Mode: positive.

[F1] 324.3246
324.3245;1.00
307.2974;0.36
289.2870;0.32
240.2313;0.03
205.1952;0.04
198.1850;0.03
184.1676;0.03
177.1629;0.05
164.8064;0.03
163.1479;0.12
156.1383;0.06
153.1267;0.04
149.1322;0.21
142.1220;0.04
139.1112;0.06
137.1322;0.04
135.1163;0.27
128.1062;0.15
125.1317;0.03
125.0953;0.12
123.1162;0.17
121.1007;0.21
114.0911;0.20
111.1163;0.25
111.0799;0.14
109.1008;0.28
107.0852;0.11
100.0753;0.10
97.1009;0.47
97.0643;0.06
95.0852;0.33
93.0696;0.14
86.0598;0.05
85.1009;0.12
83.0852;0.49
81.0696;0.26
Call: Likely the lipid FA 21:1 amide (C21H41NO, [M+H]+). Estimated probability 0.73. Retention time: 723 s.
Annotated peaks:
- 81.0696 C6H9+
- 83.0852 C6H11+
- 85.1009 C6H13+
- 86.0598 C4H8NO+
- 93.0696 C7H9+
- 95.0852 C7H11+
- 97.0643 C6H9O+
- 97.1009 C7H13+
- 100.0753 C5H10NO+
- 107.0852 C8H11+
- 109.1008 C8H13+
- 111.0799 C7H11O+
- 111.1163 C8H15+
- 114.0911 C6H12NO+
- 121.1007 C9H13+
- 123.1162 C9H15+
- 125.0953 C8H13O+
- 125.1317 C9H17+
- 128.1062 C7H14NO+
- 135.1163 C10H15+
- 137.1322 C10H17+
- 139.1112 C9H15O+
- 142.1220 C8H16NO+
- 149.1322 C11H17+
- 153.1267 C10H17O+
- 156.1383 C9H18NO+
- 163.1479 C12H19+
- 177.1629 C13H21+
- 198.1850 C12H24NO+
- 240.2313 C15H30NO+
- 289.2870 C21H37+
- 307.2974 C21H39O+
- 324.3245 precursor

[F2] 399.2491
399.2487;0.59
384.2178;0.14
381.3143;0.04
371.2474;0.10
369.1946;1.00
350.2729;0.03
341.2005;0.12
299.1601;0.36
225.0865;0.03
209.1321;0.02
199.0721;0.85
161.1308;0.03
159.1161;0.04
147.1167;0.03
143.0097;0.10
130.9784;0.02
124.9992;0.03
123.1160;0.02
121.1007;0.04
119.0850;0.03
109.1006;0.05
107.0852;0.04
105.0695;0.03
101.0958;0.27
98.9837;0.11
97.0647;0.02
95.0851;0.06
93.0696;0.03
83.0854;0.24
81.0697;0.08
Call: Ion formula C18H40O7P+; adduct and structure open. Class: Organic phosphoric acids and derivatives. Estimated probability 0.99. Retention time: 630 s.
Annotated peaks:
- 81.0697 C6H9+
- 83.0854 C6H11+
- 95.0851 C7H11+
- 98.9837 H4O4P+
- 101.0958 C6H13O+
- 107.0852 C8H11+
- 109.1006 C8H13+
- 143.0097 C2H8O5P+
- 159.1161 C12H15+
- 199.0721 C6H16O5P+
- 299.1601 C12H28O6P+
- 399.2487 precursor

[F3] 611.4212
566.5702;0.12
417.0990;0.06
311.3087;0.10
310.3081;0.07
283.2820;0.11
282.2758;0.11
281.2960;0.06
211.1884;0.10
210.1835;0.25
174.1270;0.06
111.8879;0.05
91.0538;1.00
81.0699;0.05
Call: By mass alone: 174.1270 C12H16N+, 91.0538 C7H7+, 81.0699 C6H9+. Often a marker: 91.0538 (benzyl or tropylium); isomers are possible. Retention time: 696 s.

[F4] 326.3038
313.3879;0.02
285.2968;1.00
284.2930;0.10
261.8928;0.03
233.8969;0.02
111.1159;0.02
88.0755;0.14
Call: Mass differences fit C2H2O to 284.2930. By mass alone: 88.0755 C4H10NO+. Retention time: 702 s.

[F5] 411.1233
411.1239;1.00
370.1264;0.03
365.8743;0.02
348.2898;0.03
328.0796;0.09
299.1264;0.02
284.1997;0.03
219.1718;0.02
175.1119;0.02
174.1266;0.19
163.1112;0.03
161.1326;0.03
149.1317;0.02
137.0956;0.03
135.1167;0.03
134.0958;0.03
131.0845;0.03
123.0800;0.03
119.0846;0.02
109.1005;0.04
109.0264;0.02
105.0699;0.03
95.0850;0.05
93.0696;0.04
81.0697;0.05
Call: By mass alone: 174.1266 C12H16N+, 163.1112 C11H15O+, 149.1317 C11H17+, 137.0956 C9H13O+, 135.1167 C10H15+, 134.0958 C9H12N+, 131.0845 C10H11+, 123.0800 C8H11O+, 119.0846 C9H11+, 109.1005 C8H13+, 105.0699 C8H9+, 95.0850 C7H11+, 93.0696 C7H9+, 81.0697 C6H9+. Retention time: 642 s.

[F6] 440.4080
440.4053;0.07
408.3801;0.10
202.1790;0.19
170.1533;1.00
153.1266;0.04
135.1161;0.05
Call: [M+H]+ of C27H53NO3; a weak lead is 9-(octadecylamino)-9-oxononanoic acid, CCCCCCCCCCCCCCCCCCNC(=O)CCCCCCCC(=O)O or something close to it. Class: Fatty Acyls. Estimated probability 0.50. Retention time: 736 s.
Annotated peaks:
- 135.1161 C10H15+
- 170.1533 C10H20NO+
- 202.1790 C11H24NO2+
- 440.4053 precursor

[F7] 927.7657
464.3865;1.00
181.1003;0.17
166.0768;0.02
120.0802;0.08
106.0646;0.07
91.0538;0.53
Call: Ion C64H99N2O2+, likely [2M+H]+ of C32H49NO; structure open. Another ion of the same compound would help confirm this. Estimated probability 0.84. Retention time: 714 s.
Annotated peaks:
- 91.0538 C7H7+
- 106.0646 C7H8N+
- 120.0802 C8H10N+
- 181.1003 C14H13+
- 464.3865 C32H50NO+

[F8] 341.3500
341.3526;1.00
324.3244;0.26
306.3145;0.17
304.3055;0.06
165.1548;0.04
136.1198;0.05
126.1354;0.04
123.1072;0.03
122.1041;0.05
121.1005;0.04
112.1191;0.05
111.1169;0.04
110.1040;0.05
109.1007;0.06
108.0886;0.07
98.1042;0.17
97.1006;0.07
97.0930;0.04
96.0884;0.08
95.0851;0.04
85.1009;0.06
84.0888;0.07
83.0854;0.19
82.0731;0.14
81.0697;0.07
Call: Mass differences fit NH3 to 324.3244, H2O + NH3 to 306.3145. By mass alone: 121.1005 C9H13+, 111.1169 C8H15+, 109.1007 C8H13+, 97.1006 C7H13+, 95.0851 C7H11+, 85.1009 C6H13+, 83.0854 C6H11+, 81.0697 C6H9+. Retention time: 748 s.

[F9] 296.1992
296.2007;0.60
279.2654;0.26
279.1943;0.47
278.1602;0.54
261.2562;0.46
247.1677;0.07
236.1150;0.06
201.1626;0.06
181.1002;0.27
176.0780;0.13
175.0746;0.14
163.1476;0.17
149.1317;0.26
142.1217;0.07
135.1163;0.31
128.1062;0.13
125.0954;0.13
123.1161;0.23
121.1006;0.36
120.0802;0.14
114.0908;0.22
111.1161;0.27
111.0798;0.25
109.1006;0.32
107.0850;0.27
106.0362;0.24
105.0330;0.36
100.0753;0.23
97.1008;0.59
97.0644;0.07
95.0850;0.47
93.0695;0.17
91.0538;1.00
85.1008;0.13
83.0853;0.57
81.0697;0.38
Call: Tentative composition C20H26NO+. Estimated probability 0.59. Retention time: 632 s.
Annotated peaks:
- 81.0697 C6H9+
- 83.0853 C6H11+
- 85.1008 C6H13+
- 91.0538 C7H7+
- 93.0695 C7H9+
- 95.0850 C7H11+
- 97.0644 C6H9O+
- 97.1008 C7H13+
- 100.0753 C5H10NO+
- 105.0330 C7H5O+
- 107.0850 C8H11+
- 109.1006 C8H13+
- 111.0798 C7H11O+
- 111.1161 C8H15+
- 114.0908 C6H12NO+
- 120.0802 C8H10N+
- 121.1006 C9H13+
- 123.1161 C9H15+
- 125.0954 C8H13O+
- 128.1062 C7H14NO+
- 135.1163 C10H15+
- 142.1217 C8H16NO+
- 149.1317 C11H17+
- 163.1476 C12H19+
- 181.1002 C14H13+
- 201.1626 C15H21+
- 296.2007 precursor

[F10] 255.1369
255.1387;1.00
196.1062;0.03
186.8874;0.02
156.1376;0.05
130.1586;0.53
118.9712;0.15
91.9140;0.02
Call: By mass alone: 130.1586 C8H20N+. Retention time: 784 s.

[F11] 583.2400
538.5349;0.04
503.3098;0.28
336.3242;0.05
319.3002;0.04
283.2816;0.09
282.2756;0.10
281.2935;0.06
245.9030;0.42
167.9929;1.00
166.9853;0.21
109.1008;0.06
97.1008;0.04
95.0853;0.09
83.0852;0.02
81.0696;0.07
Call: By mass alone: 109.1008 C8H13+, 95.0853 C7H11+, 81.0696 C6H9+. Retention time: 708 s.

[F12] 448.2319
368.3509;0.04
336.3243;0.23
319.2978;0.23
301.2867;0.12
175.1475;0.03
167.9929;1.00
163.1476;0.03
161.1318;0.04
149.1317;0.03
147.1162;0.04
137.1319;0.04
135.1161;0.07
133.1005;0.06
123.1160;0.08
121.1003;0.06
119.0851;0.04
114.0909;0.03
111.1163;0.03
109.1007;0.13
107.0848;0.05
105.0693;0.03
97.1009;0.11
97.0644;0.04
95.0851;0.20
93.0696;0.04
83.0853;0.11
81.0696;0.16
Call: By mass alone: 135.1161 C10H15+, 133.1005 C10H13+, 123.1160 C9H15+, 121.1003 C9H13+, 109.1007 C8H13+, 97.1009 C7H13+, 95.0851 C7H11+, 83.0853 C6H11+, 81.0696 C6H9+. Retention time: 710 s.

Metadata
Source given for the study: environmental samples
Mass spectrometer: Q Exactive
Extract: solid phase extraction (PPL), methanol
Method: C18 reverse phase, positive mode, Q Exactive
Material: soil dissolved organic matter
Study: Soil DOM
Repository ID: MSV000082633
